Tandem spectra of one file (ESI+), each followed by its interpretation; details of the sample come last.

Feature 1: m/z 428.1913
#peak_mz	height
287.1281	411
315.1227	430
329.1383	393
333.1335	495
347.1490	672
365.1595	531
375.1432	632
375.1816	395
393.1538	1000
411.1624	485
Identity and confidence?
Likely formula C20H26O9 ([M+NH4]+, ion C20H30NO9+). RT = 5.8 min.
Annotated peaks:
- 287.1281 = C17H19O4+
- 315.1227 = C18H19O5+
- 329.1383 = C19H21O5+ loss of CH9NO4
- 333.1335 = C18H21O6+ loss of C2H9NO3
- 347.1490 = C19H23O6+ loss of CH7NO3
- 365.1595 = C19H25O7+ loss of CH5NO2

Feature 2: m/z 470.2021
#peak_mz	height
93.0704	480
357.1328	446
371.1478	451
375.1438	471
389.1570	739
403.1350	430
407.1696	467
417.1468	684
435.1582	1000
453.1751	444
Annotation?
Composition C22H32NO10+; not identified further. RT = 5.9 min

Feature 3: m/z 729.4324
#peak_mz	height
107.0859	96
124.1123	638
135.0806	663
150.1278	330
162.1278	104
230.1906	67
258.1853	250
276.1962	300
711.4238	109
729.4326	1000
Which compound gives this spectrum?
Ion formula probably C40H61N2O10+. RT = 5.9 min.
Annotated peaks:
- 107.0859 = C8H11+
- 124.1123 = C8H14N+
- 135.0806 = C9H11O+
- 150.1278 = C10H16N+
- 162.1278 = C11H16N+
- 230.1906 = C16H24N+
- 258.1853 = C17H24NO+
- 276.1962 = C17H26NO2+
- 711.4238 = C40H59N2O9+ loss of H2O
- 729.4326 = C40H61N2O10+ precursor

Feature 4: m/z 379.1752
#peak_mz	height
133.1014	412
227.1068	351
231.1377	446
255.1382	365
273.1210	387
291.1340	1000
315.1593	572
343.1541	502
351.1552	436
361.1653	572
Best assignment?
Likely formula C20H26O7 ([M+H]+, ion C20H27O7+). RT = 5.9 min.
Annotated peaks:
- 227.1068 = C15H15O2+
- 231.1377 = C15H19O2+
- 255.1382 = C17H19O2+
- 315.1593 = C19H23O4+ loss of CH2O2 + H2O
- 343.1541 = C20H23O5+ loss of 2 H2O
- 361.1653 = C20H25O6+ loss of H2O

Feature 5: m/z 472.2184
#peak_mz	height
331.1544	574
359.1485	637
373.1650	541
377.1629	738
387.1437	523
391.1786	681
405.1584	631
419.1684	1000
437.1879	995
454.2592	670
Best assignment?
Composition C22H34NO10+; not identified further. This scan alone may not settle the call. RT = 6.0 min

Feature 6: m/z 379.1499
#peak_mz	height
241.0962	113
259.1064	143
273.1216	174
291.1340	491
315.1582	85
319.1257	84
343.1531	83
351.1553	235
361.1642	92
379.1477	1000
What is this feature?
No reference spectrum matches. Formula: undetermined. Neutral losses: CO to 351.1553. RT = 6.0 min

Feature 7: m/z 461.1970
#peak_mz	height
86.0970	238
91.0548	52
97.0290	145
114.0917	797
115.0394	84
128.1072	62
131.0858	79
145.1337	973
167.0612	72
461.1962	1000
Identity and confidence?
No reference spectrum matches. Tentative formulas, best first: C29H25N4O2+ (score 0.36, explains 89%). Small ions: 167.0612 C11H7N2+, 145.1337 C7H17N2O+, 131.0858 C10H11+, 128.1072 C7H14NO+, 115.0394 C5H7O3+, 114.0917 C6H12NO+, 97.0290 C5H5O2+, 91.0548 C7H7+, 86.0970 C5H12N+. RT = 6.0 min

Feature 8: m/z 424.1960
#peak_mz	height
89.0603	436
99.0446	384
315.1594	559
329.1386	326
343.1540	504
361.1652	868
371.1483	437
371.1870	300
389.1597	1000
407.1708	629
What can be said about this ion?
Likely formula C21H26O8 ([M+NH4]+, ion C21H30NO8+). This scan alone may not settle the call. RT = 6.0 min.
Annotated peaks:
- 89.0603 = C4H9O2+
- 99.0446 = C5H7O2+
- 315.1594 = C19H23O4+
- 329.1386 = C19H21O5+ loss of C2H9NO3
- 343.1540 = C20H23O5+ loss of CH7NO3
- 361.1652 = C20H25O6+ loss of CH5NO2
- 389.1597 = C21H25O7+ loss of H2O + NH3
- 407.1708 = C21H27O8+ loss of NH3

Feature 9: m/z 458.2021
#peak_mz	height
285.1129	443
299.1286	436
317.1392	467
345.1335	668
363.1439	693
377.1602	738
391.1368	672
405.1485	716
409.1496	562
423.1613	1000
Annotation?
Likely formula C21H28O10 ([M+NH4]+, ion C21H32NO10+). RT = 6.1 min.
Annotated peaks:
- 299.1286 = C18H19O4+
- 317.1392 = C18H21O5+
- 345.1335 = C19H21O6+
- 363.1439 = C19H23O7+ loss of C2H9NO3
- 377.1602 = C20H25O7+ loss of CH7NO3
- 409.1496 = C20H25O9+ loss of CH7NO

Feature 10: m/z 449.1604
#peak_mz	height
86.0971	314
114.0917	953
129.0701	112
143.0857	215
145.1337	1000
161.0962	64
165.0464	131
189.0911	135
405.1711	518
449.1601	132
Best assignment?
Ion formula probably C20H31Cl2N2O5+. RT = 6.1 min.
Annotated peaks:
- 86.0971 = C5H12N+
- 114.0917 = C6H12NO+
- 129.0701 = C10H9+
- 143.0857 = C11H11+
- 145.1337 = C7H17N2O+
- 161.0962 = C11H13O+
- 165.0464 = C10H10Cl+
- 189.0911 = C12H13O2+
- 405.1711 = C19H31Cl2N2O3+ loss of CO2
- 449.1601 = C20H31Cl2N2O5+ precursor

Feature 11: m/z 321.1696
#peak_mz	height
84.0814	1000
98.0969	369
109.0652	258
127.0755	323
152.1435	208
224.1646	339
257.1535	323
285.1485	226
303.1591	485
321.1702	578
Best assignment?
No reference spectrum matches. Formula: undetermined. Neutral losses: H2O to 303.1591, 2 H2O to 285.1485, CH2O2 + H2O to 257.1535. Small ions: 152.1435 C10H18N+, 127.0755 C7H11O2+, 109.0652 C7H9O+, 98.0969 C6H12N+, 84.0814 C5H10N+. RT = 6.2 min

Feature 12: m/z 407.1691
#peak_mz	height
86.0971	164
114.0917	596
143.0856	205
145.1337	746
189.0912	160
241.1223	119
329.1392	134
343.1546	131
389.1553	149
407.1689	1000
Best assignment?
Reads as metal adduct ion. RT = 6.2 min

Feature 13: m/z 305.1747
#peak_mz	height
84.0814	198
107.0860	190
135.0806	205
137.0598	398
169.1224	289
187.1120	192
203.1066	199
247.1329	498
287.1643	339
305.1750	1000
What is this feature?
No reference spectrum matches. Formula: undetermined. Neutral losses: H2O to 287.1643. Small ions: 169.1224 C10H17O2+, 135.0806 C9H11O+, 107.0860 C8H11+, 84.0814 C5H10N+. RT = 6.2 min

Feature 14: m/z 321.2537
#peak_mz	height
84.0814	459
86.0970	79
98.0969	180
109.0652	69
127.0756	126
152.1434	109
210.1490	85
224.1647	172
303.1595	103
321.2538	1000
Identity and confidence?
Ion formula probably C19H33N2O2+. This spectrum alone may not be enough to confirm it. RT = 6.2 min.
Annotated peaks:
- 84.0814 = C5H10N+
- 86.0970 = C5H12N+
- 98.0969 = C6H12N+
- 109.0652 = C7H9O+
- 127.0756 = C7H11O2+
- 152.1434 = C10H18N+
- 210.1490 = C12H20NO2+
- 224.1647 = C13H22NO2+ loss of C6H11N
- 321.2538 = C19H33N2O2+ precursor

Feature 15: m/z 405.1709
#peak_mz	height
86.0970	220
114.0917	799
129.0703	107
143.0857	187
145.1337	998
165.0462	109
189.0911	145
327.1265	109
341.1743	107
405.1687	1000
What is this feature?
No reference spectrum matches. Formula: undetermined. Small ions: 145.1337 C7H17N2O+, 143.0857 C11H11+, 129.0703 C10H9+, 114.0917 C6H12NO+, 86.0970 C5H12N+. RT = 6.2 min

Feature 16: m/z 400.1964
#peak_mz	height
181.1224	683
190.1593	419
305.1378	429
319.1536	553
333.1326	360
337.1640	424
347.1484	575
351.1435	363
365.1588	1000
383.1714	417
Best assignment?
Composition C19H30NO8+; not identified further. RT = 6.2 min

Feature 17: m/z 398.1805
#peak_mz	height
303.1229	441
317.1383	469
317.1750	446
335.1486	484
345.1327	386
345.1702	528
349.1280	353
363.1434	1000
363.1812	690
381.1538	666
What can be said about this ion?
Likely formula C19H24O8 ([M+NH4]+, ion C19H28NO8+). RT = 6.2 min.
Annotated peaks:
- 303.1229 = C17H19O5+ loss of C2H9NO3
- 317.1383 = C18H21O5+ loss of CH7NO3
- 349.1280 = C18H21O7+ loss of CH7NO

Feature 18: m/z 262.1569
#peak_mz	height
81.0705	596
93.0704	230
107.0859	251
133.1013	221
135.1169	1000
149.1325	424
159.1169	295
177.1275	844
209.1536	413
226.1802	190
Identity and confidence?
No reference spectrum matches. Formula: undetermined. Neutral losses: HCl to 226.1802. Small ions: 159.1169 C12H15+, 149.1325 C11H17+, 135.1169 C10H15+, 107.0859 C8H11+, 93.0704 C7H9+, 81.0705 C6H9+. RT = 6.2 min

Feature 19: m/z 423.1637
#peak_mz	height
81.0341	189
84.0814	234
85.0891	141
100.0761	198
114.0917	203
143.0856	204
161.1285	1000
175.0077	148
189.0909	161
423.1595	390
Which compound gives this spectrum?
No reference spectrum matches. Formula: undetermined. Small ions: 161.1285 C7H17N2O2+, 143.0856 C11H11+, 114.0917 C6H12NO+, 100.0761 C5H10NO+, 84.0814 C5H10N+, 81.0341 C5H5O+. RT = 6.3 min

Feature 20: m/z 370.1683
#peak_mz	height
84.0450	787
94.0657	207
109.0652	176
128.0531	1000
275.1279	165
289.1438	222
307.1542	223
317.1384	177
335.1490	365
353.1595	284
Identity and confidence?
Likely formula C18H27NO5S ([M+H]+, ion C18H28NO5S+). This scan alone may not settle the call. RT = 6.3 min.
Annotated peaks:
- 84.0450 = C4H6NO+
- 94.0657 = C6H8N+
- 109.0652 = C7H9O+
- 128.0531 = C6H10NS+
- 275.1279 = C16H19O4+ loss of C2H9NOS
- 289.1438 = C17H21O4+ loss of CH7NOS
- 307.1542 = C17H23O5+ loss of CH5NS

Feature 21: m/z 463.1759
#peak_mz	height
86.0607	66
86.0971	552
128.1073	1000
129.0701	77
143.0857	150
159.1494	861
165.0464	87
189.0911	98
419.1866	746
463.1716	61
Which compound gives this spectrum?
Ion formula probably C21H33Cl2N2O5+. RT = 6.3 min.
Annotated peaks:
- 86.0607 = C4H8NO+
- 86.0971 = C5H12N+
- 128.1073 = C7H14NO+
- 129.0701 = C10H9+
- 143.0857 = C11H11+
- 159.1494 = C8H19N2O+
- 165.0464 = C10H10Cl+
- 189.0911 = C12H13O2+
- 419.1866 = C20H33Cl2N2O3+ loss of CO2

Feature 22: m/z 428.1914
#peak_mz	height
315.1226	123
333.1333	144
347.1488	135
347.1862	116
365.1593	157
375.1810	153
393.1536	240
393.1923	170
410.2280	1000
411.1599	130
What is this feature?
Likely formula C20H26O9 ([M+NH4]+, ion C20H30NO9+). RT = 6.3 min

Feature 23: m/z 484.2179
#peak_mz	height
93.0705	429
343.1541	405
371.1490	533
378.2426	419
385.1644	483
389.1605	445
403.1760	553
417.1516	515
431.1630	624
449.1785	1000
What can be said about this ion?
Likely formula C23H30O10 ([M+NH4]+, ion C23H34NO10+). RT = 6.3 min.
Annotated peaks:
- 93.0705 = C7H9+
- 343.1541 = C20H23O5+
- 371.1490 = C21H23O6+
- 385.1644 = C22H25O6+ loss of CH9NO4
- 389.1605 = C21H25O7+ loss of C2H9NO3
- 403.1760 = C22H27O7+ loss of CH7NO3

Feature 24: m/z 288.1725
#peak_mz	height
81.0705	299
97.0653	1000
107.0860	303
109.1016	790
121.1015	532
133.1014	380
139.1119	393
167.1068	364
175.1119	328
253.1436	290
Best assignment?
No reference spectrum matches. Tentative formulas, best first: C14H27NO3P+ (score 0.53, explains 95%). Top candidate: [M+H]+ of C14H26NO3P. Under C14H27NO3P+: fragment formulas: 109.1016 C8H13+, 107.0860 C8H11+, 81.0705 C6H9+. RT = 6.3 min

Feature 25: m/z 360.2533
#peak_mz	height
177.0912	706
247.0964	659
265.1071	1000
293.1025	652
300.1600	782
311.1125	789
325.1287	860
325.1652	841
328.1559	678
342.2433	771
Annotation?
Ion formula probably C22H34NO3+. RT = 6.4 min.
Chance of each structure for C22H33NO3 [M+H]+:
- 19-Oxo-dihydroatisine, C=C1C2CCC3(CCC4C5(C)CCCC4(CN(CCO)C5=O)C3C2)C1O: 6%
- C=C1C2CCC3(C(O)CC4C5(C)CCCC4(CN(CC=O)C5)C3C2)C1O: 4%
- not listed: 90%
Annotated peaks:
- 177.0912 = C11H13O2+
- 342.2433 = C22H32NO2+ loss of H2O

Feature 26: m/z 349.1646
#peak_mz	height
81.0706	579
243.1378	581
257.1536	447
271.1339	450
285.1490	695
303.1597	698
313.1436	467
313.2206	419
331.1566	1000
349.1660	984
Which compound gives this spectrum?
Likely formula C19H24O6 ([M+H]+, ion C19H25O6+). RT = 6.4 min.
Annotated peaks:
- 81.0706 = C6H9+
- 243.1378 = C16H19O2+
- 257.1536 = C17H21O2+ loss of C2H4O4
- 271.1339 = C17H19O3+ loss of C2H6O3
- 285.1490 = C18H21O3+ loss of CH2O2 + H2O
- 303.1597 = C18H23O4+ loss of CH2O2
- 313.1436 = C19H21O4+ loss of 2 H2O
- 349.1660 = C19H25O6+ precursor

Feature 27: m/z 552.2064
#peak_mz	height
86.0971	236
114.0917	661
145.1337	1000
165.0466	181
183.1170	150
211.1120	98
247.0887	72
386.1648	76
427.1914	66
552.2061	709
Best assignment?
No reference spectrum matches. Tentative formulas, best first: C30H32ClFN3O4+ (score 0.10, explains 97%). Small ions: 145.1337 C7H17N2O+, 114.0917 C6H12NO+, 86.0971 C5H12N+. RT = 6.4 min

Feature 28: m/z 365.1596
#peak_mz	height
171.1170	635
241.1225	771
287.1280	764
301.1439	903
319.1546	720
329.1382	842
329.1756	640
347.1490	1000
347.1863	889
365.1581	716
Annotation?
Likely formula C19H24O7 ([M+H]+, ion C19H25O7+). RT = 6.4 min.
Annotated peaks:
- 171.1170 = C13H15+
- 241.1225 = C16H17O2+
- 287.1280 = C17H19O4+ loss of C2H6O3
- 301.1439 = C18H21O4+ loss of CH2O2 + H2O
- 319.1546 = C18H23O5+ loss of CH2O2
- 329.1382 = C19H21O5+ loss of 2 H2O
- 347.1490 = C19H23O6+ loss of H2O
- 365.1581 = C19H25O7+ precursor

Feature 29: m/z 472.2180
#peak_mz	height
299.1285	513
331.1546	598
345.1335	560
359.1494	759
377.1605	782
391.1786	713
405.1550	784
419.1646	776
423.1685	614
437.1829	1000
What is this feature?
Composition C22H34NO10+; not identified further. RT = 6.4 min.
Annotated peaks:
- 331.1546 = C19H23O5+
- 345.1335 = C19H21O6+
- 359.1494 = C20H23O6+
- 377.1605 = C20H25O7+ loss of C2H9NO3
- 405.1550 = C21H25O8+ loss of CH9NO2

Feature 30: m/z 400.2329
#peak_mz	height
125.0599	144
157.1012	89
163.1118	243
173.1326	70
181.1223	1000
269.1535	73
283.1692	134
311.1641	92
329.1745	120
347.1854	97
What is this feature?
Likely formula C20H30O7 ([M+NH4]+, ion C20H34NO7+). This scan alone may not settle the call. RT = 6.4 min.
Annotated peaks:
- 125.0599 = C7H9O2+
- 157.1012 = C12H13+
- 163.1118 = C11H15O+
- 173.1326 = C13H17+
- 181.1223 = C11H17O2+
- 269.1535 = C18H21O2+
- 283.1692 = C19H23O2+
- 311.1641 = C20H23O3+ loss of H11NO4
- 329.1745 = C20H25O4+ loss of H9NO3
- 347.1854 = C20H27O5+ loss of 2 H2O + NH3

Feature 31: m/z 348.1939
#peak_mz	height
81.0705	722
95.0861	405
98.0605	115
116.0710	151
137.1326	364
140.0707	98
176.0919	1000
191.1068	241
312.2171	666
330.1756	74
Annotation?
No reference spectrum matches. Formula: undetermined. Neutral losses: HCl to 312.2171. Small ions: 140.0707 C7H10NO2+, 137.1326 C10H17+, 116.0710 C5H10NO2+, 98.0605 C5H8NO+, 95.0861 C7H11+, 81.0705 C6H9+. RT = 6.5 min

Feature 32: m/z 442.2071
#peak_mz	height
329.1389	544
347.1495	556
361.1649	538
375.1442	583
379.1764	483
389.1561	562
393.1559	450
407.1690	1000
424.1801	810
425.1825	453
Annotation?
Composition C21H32NO9+; not identified further. RT = 6.5 min.
Annotated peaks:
- 329.1389 = C19H21O5+
- 347.1495 = C19H23O6+ loss of C2H9NO3
- 361.1649 = C20H25O6+ loss of CH7NO3
- 375.1442 = C20H23O7+ loss of CH9NO2
- 379.1764 = C20H27O7+ loss of CH5NO2
- 393.1559 = C20H25O8+ loss of CH7NO
- 425.1825 = C21H29O9+ loss of NH3

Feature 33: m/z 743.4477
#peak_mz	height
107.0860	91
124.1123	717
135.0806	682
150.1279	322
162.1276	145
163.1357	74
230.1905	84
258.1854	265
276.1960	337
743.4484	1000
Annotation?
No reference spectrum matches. Tentative formulas, best first: C41H63N2O10+ (score 0.61, explains 97%). Top candidate: [M+H]+ of C41H62N2O10. Under C41H63N2O10+: main product ions: 276.1960 C17H26NO2+, 258.1854 C17H24NO+, 230.1905 C16H24N+, 162.1276 C11H16N+, 150.1279 C10H16N+, 135.0806 C9H11O+, 124.1123 C8H14N+, 107.0860 C8H11+. RT = 6.5 min

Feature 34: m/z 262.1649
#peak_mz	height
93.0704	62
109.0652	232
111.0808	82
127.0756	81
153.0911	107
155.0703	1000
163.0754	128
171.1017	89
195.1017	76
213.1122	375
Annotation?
Likely formula C12H20O5 ([M+NH4]+, ion C12H24NO5+). Some main peaks are unassigned, so the spectrum may be mixed. RT = 6.5 min

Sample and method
Source given for the study: environmental samples
Instrument: Q Exactive
Preparation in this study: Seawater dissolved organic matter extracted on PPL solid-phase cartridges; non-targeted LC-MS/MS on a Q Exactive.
Extract: PPL solid-phase extraction
Material: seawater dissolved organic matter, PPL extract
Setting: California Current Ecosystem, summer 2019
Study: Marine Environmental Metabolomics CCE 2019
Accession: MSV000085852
